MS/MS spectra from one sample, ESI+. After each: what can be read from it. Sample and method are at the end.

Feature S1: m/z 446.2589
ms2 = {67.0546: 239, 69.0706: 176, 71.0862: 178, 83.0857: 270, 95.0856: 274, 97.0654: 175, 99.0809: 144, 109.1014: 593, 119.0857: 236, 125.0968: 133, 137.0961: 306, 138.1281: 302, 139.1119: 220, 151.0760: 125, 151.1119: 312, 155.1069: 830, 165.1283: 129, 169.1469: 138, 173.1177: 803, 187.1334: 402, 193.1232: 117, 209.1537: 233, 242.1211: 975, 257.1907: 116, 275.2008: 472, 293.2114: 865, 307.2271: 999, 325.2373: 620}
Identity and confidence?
Low-mass fragments fit 173.1177 C9H17O3+, 155.1069 C9H15O2+, 151.1119 C10H15O+, 151.0760 C9H11O2+, 139.1119 C9H15O+, 138.1281 C9H16N+, 137.0961 C9H13O+, 119.0857 C9H11+, 109.1014 C8H13+, 99.0809 C6H11O+, 97.0654 C6H9O+, 95.0856 C7H11+, 83.0857 C6H11+, 67.0546 C5H7+. Formula candidates: C22H40NO6S+ 0.18. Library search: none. tR 8.7 min.

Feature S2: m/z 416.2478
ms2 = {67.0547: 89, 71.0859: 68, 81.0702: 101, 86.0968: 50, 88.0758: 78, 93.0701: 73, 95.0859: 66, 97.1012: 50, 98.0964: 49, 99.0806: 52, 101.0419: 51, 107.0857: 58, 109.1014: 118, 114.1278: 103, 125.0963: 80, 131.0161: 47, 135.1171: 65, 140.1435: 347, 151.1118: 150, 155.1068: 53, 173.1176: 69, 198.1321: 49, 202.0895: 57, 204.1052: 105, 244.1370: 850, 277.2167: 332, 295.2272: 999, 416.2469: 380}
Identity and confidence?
Tentative composition C21H38NO5S+. A better scan would help confirm this. tR 8.7 min.
Peaks: 67.0547 = C5H7+; 71.0859 = C5H11+; 81.0702 = C6H9+; 86.0968 = C5H12N+; 88.0758 = C4H10NO+; 93.0701 = C7H9+; 95.0859 = C7H11+; 97.1012 = C7H13+; 98.0964 = C6H12N+; 99.0806 = C6H11O+; 101.0419 = C5H9S+; 107.0857 = C8H11+; 109.1014 = C8H13+; 114.1278 = C7H16N+; 125.0963 = C8H13O+; 131.0161 = C5H7O2S+; 135.1171 = C10H15+; 140.1435 = C9H18N+; 151.1118 = C10H15O+; 155.1068 = C9H15O2+; 173.1176 = C9H17O3+; 198.1321 = C11H20NS+; 202.0895 = C9H16NO2S+; 204.1052 = C9H18NO2S+; 244.1370 = C12H22NO2S+; 277.2167 = C18H29O2+; 295.2272 = C18H31O3+; 416.2469 = C21H38NO5S+ precursor

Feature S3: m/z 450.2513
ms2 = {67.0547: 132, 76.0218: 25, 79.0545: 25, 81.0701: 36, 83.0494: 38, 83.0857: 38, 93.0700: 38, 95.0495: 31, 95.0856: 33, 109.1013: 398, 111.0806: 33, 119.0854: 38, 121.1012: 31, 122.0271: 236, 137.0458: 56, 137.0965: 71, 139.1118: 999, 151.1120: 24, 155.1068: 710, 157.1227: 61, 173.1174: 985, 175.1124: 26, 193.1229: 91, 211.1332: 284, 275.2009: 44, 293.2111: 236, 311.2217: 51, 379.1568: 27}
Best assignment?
C21H40NO7S+; most likely C21H39NO7S as [M+H]+. No structure assigned. tR 8.8 min.
Peaks: 67.0547 = C5H7+; 109.1013 = C8H13+; 122.0271 = C3H8NO2S+; 137.0965 = C9H13O+; 139.1118 = C9H15O+; 155.1068 = C9H15O2+; 157.1227 = C9H17O2+; 173.1174 = C9H17O3+; 193.1229 = C12H17O2+; 211.1332 = C12H19O3+; 275.2009 = C18H27O2+; 293.2111 = C18H29O3+; 311.2217 = C18H31O4+

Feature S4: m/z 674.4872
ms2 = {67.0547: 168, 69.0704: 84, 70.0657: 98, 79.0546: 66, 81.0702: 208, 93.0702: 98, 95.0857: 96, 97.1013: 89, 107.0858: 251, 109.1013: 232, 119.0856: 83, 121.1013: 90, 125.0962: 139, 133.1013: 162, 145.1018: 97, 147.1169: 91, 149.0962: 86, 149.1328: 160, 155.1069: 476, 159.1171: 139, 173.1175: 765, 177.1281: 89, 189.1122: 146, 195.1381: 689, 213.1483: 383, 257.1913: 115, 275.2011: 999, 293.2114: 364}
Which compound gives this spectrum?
C36H68NO10+; most likely C36H64O10 as [M+NH4]+. No structure assigned. tR 8.8 min.
Peaks: 67.0547 = C5H7+; 69.0704 = C5H9+; 79.0546 = C6H7+; 81.0702 = C6H9+; 93.0702 = C7H9+; 95.0857 = C7H11+; 97.1013 = C7H13+; 107.0858 = C8H11+; 109.1013 = C8H13+; 119.0856 = C9H11+; 121.1013 = C9H13+; 125.0962 = C8H13O+; 133.1013 = C10H13+; 145.1018 = C11H13+; 147.1169 = C11H15+; 149.0962 = C10H13O+; 149.1328 = C11H17+; 155.1069 = C9H15O2+; 159.1171 = C12H15+; 173.1175 = C9H17O3+; 177.1281 = C12H17O+; 189.1122 = C9H17O4+; 195.1381 = C12H19O2+; 213.1483 = C12H21O3+; 275.2011 = C18H27O2+; 293.2114 = C18H29O3+

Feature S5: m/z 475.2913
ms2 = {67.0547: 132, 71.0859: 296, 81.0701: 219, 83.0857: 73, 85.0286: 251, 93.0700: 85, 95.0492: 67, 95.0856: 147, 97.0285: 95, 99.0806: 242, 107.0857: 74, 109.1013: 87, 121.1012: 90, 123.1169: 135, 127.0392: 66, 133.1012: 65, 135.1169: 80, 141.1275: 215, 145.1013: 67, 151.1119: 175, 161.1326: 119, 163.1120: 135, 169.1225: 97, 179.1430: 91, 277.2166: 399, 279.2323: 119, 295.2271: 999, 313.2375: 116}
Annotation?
Tentative composition C24H43O9+. tR 8.8 min.
Peaks: 67.0547 = C5H7+; 71.0859 = C5H11+; 81.0701 = C6H9+; 83.0857 = C6H11+; 85.0286 = C4H5O2+; 93.0700 = C7H9+; 95.0492 = C6H7O+; 95.0856 = C7H11+; 97.0285 = C5H5O2+; 99.0806 = C6H11O+; 107.0857 = C8H11+; 109.1013 = C8H13+; 121.1012 = C9H13+; 123.1169 = C9H15+; 127.0392 = C6H7O3+; 133.1012 = C10H13+; 135.1169 = C10H15+; 141.1275 = C9H17O+; 145.1013 = C11H13+; 151.1119 = C10H15O+; 161.1326 = C12H17+; 163.1120 = C11H15O+; 169.1225 = C10H17O2+; 179.1430 = C12H19O+; 277.2166 = C18H29O2+; 279.2323 = C18H31O2+; 295.2271 = C18H31O3+; 313.2375 = C18H33O4+

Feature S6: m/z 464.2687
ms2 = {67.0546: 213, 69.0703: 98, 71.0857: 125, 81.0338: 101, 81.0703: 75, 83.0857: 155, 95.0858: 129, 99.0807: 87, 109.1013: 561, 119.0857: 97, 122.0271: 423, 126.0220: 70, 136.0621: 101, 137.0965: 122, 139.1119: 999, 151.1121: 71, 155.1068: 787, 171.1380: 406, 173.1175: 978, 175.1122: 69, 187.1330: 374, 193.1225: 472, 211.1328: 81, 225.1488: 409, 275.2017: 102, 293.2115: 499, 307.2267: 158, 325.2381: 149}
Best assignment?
Low-mass fragments fit 173.1175 C9H17O3+, 171.1380 C10H19O2+, 155.1068 C9H15O2+, 151.1121 C10H15O+, 139.1119 C9H15O+, 137.0965 C9H13O+, 136.0621 C5H6N5+, 119.0857 C9H11+, 109.1013 C8H13+, 99.0807 C6H11O+, 95.0858 C7H11+, 83.0857 C6H11+, 81.0703 C6H9+, 81.0338 C5H5O+, 71.0857 C5H11+, 69.0703 C5H9+, 67.0546 C5H7+. Formula candidates: C22H42NO7S+ 0.16. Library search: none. tR 8.8 min.

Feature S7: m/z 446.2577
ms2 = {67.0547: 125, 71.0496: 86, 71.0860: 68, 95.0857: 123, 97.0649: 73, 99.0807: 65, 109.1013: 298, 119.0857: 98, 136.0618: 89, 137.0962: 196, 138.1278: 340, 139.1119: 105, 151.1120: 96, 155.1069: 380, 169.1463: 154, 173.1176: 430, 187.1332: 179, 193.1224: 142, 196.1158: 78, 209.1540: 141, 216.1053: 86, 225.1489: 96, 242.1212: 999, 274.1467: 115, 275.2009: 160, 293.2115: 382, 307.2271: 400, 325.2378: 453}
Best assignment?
Formula candidates: C22H40NO6S+ 0.85. If C22H40NO6S+: fragments: 325.2378 C19H33O4+, 307.2271 C19H31O3+, 293.2115 C18H29O3+, 275.2009 C18H27O2+, 274.1467 C13H24NO3S+, 242.1212 C12H20NO2S+, 225.1489 C13H21O3+, 216.1053 C10H18NO2S+, 209.1540 C13H21O2+, 196.1158 C11H18NS+, 193.1224 C12H17O2+, 187.1332 C10H19O3+, 173.1176 C9H17O3+, 155.1069 C9H15O2+, 151.1120 C10H15O+, 139.1119 C9H15O+, 138.1278 C9H16N+, 137.0962 C9H13O+, 119.0857 C9H11+, 109.1013 C8H13+, 99.0807 C6H11O+, 97.0649 C6H9O+, 95.0857 C7H11+, 71.0860 C5H11+, 71.0496 C4H7O+, 67.0547 C5H7+. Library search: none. tR 8.8 min.

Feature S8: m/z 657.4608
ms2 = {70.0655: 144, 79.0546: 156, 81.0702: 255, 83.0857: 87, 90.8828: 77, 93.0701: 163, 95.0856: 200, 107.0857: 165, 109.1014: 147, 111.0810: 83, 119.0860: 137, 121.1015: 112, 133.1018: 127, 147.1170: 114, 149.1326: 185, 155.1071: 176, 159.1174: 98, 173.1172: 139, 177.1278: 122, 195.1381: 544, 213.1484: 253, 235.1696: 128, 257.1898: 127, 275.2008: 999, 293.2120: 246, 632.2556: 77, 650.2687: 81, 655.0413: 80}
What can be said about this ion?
Formula candidates: C35H66N2O7P+ 0.68. If right, neutral C35H65N2O7P, [M+H]+. If C35H66N2O7P+: peaks explained: 293.2120 C18H29O3+, 275.2008 C18H27O2+, 257.1898 C18H25O+, 235.1696 C15H23O2+, 213.1484 C12H21O3+, 195.1381 C12H19O2+, 177.1278 C12H17O+, 173.1172 C9H17O3+, 159.1174 C12H15+, 155.1071 C9H15O2+, 149.1326 C11H17+, 147.1170 C11H15+, 133.1018 C10H13+, 121.1015 C9H13+, 119.0860 C9H11+, 111.0810 C7H11O+, 109.1014 C8H13+, 107.0857 C8H11+, 95.0856 C7H11+, 93.0701 C7H9+, 83.0857 C6H11+, 81.0702 C6H9+, 79.0546 C6H7+, 70.0655 C4H8N+. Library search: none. tR 8.8 min.

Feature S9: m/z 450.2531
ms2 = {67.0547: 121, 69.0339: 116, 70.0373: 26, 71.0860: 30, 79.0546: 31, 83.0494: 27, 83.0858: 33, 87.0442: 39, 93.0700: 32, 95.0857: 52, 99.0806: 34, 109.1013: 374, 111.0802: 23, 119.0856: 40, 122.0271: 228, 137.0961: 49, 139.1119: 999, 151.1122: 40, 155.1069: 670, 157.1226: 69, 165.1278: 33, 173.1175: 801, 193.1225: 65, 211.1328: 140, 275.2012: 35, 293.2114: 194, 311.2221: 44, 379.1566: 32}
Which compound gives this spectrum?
C21H40NO7S+; most likely C21H39NO7S as [M+H]+. No structure assigned. tR 8.9 min.
Peaks: 67.0547 = C5H7+; 69.0339 = C4H5O+; 95.0857 = C7H11+; 109.1013 = C8H13+; 119.0856 = C9H11+; 122.0271 = C3H8NO2S+; 137.0961 = C9H13O+; 139.1119 = C9H15O+; 155.1069 = C9H15O2+; 157.1226 = C9H17O2+; 173.1175 = C9H17O3+; 193.1225 = C12H17O2+; 211.1328 = C12H19O3+; 293.2114 = C18H29O3+; 311.2221 = C18H31O4+

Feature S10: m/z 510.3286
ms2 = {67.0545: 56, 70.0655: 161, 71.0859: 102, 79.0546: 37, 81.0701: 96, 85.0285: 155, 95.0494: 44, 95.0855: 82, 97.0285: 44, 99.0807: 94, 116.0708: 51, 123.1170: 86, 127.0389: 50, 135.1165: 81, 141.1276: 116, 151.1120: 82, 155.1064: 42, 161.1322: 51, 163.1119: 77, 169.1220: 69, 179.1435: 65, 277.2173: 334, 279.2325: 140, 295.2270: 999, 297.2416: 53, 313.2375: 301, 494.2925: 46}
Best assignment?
C24H48NO10+; most likely C24H44O10 as [M+NH4]+. No structure assigned. tR 8.9 min.
Peaks: 67.0545 = C5H7+; 71.0859 = C5H11+; 81.0701 = C6H9+; 85.0285 = C4H5O2+; 95.0494 = C6H7O+; 95.0855 = C7H11+; 97.0285 = C5H5O2+; 99.0807 = C6H11O+; 123.1170 = C9H15+; 127.0389 = C6H7O3+; 135.1165 = C10H15+; 141.1276 = C9H17O+; 151.1120 = C10H15O+; 155.1064 = C9H15O2+; 161.1322 = C12H17+; 163.1119 = C11H15O+; 169.1220 = C10H17O2+; 179.1435 = C12H19O+; 277.2173 = C18H29O2+; 279.2325 = C18H31O2+; 313.2375 = C18H33O4+

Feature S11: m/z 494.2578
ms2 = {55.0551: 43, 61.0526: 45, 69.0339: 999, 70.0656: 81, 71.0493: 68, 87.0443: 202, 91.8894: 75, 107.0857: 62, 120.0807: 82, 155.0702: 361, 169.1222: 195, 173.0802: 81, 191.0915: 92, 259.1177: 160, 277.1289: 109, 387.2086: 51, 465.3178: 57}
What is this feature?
Tentative composition C22H40NO11+. tR 8.9 min.
Peaks: 55.0551 = C4H7+; 69.0339 = C4H5O+; 71.0493 = C4H7O+; 87.0443 = C4H7O2+; 107.0857 = C8H11+; 155.0702 = C8H11O3+; 169.1222 = C10H17O2+; 173.0802 = C8H13O4+; 191.0915 = C8H15O5+; 259.1177 = C12H19O6+; 277.1289 = C12H21O7+
Candidates for C22H36O11 [M+NH4]+, with the chance of each: CCOC(=O)CC(C)OC(=O)CC(C)OC(=O)CC(C)OC(=O)CC(C)OC(=O)CC(C)O (in silico) 13%; none of these 87%

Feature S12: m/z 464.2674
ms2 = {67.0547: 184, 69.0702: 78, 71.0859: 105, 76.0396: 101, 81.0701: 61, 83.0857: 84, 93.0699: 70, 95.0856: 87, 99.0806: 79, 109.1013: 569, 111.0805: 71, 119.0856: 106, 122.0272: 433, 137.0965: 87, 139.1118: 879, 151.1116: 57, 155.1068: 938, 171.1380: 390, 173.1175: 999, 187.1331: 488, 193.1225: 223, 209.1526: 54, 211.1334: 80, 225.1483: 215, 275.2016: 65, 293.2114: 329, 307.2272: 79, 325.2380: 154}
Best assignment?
Low-mass fragments fit 173.1175 C9H17O3+, 171.1380 C10H19O2+, 155.1068 C9H15O2+, 151.1116 C10H15O+, 139.1118 C9H15O+, 137.0965 C9H13O+, 119.0856 C9H11+, 111.0805 C7H11O+, 109.1013 C8H13+, 99.0806 C6H11O+, 95.0856 C7H11+, 93.0699 C7H9+, 83.0857 C6H11+, 81.0701 C6H9+, 76.0396 C2H6NO2+, 71.0859 C5H11+, 69.0702 C5H9+, 67.0547 C5H7+. Formula candidates: C22H42NO7S+ 0.20. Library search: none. tR 8.9 min.

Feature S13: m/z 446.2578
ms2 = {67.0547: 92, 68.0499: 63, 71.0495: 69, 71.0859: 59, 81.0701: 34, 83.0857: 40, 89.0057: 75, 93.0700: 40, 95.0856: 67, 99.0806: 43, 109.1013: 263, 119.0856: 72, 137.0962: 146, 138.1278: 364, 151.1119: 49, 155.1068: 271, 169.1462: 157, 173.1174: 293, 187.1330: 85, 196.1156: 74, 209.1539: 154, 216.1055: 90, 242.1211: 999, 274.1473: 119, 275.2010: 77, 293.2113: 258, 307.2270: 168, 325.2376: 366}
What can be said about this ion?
Formula candidates: C22H40NO6S+ 0.84. If C22H40NO6S+: peaks explained: 325.2376 C19H33O4+, 307.2270 C19H31O3+, 293.2113 C18H29O3+, 275.2010 C18H27O2+, 274.1473 C13H24NO3S+, 242.1211 C12H20NO2S+, 216.1055 C10H18NO2S+, 209.1539 C13H21O2+, 196.1156 C11H18NS+, 187.1330 C10H19O3+, 173.1174 C9H17O3+, 155.1068 C9H15O2+, 151.1119 C10H15O+, 138.1278 C9H16N+, 137.0962 C9H13O+, 119.0856 C9H11+, 109.1013 C8H13+, 99.0806 C6H11O+, 95.0856 C7H11+, 89.0057 C3H5OS+, 71.0859 C5H11+, 71.0495 C4H7O+, 68.0499 C4H6N+, 67.0547 C5H7+. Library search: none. tR 8.9 min.

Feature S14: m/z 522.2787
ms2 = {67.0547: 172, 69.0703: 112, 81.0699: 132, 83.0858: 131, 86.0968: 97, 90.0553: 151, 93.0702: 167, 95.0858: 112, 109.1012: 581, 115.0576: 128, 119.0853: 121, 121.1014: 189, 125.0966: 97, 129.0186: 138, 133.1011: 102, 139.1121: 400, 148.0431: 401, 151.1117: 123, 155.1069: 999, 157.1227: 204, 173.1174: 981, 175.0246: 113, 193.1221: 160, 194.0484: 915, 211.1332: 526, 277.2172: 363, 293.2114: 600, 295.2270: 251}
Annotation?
Low-mass fragments fit 173.1174 C9H17O3+, 157.1227 C9H17O2+, 155.1069 C9H15O2+, 151.1117 C10H15O+, 139.1121 C9H15O+, 133.1011 C10H13+, 129.0186 C5H5O4+, 125.0966 C8H13O+, 121.1014 C9H13+, 119.0853 C9H11+, 109.1012 C8H13+, 95.0858 C7H11+, 93.0702 C7H9+, 90.0553 C3H8NO2+, 86.0968 C5H12N+, 83.0858 C6H11+, 81.0699 C6H9+, 69.0703 C5H9+, 67.0547 C5H7+. No formula scored well. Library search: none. tR 8.9 min.

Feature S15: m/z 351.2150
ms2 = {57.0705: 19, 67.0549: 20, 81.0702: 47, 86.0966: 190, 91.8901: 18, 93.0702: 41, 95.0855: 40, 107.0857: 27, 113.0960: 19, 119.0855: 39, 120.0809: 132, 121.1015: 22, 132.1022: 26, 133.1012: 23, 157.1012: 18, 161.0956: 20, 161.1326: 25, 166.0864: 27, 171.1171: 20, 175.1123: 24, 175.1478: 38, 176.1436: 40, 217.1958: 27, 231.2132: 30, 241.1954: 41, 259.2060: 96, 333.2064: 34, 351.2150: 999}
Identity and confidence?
Low-mass fragments fit 171.1171 C13H15+, 161.1326 C12H17+, 157.1012 C12H13+, 133.1012 C10H13+, 132.1022 C6H14NO2+, 121.1015 C9H13+, 120.0809 C8H10N+, 119.0855 C9H11+, 113.0960 C7H13O+, 107.0857 C8H11+, 95.0855 C7H11+, 93.0702 C7H9+, 86.0966 C5H12N+, 81.0702 C6H9+, 57.0705 C4H9+. Commonly read as 120.0809 (phenylalanine immonium), 86.0966 (leucine or isoleucine immonium), though other structures fit. No formula scored well. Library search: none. tR 8.9 min.

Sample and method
Source: Bacteroides thetaiotaomicron
MS platform: Q Exactive
Treatment: Tomato extract
Strain: VPI-5482
Method: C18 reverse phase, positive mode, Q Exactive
Extract: C18 SPE, methanol-water (1:1)
Medium: PSB
Time: 72 h
Dataset: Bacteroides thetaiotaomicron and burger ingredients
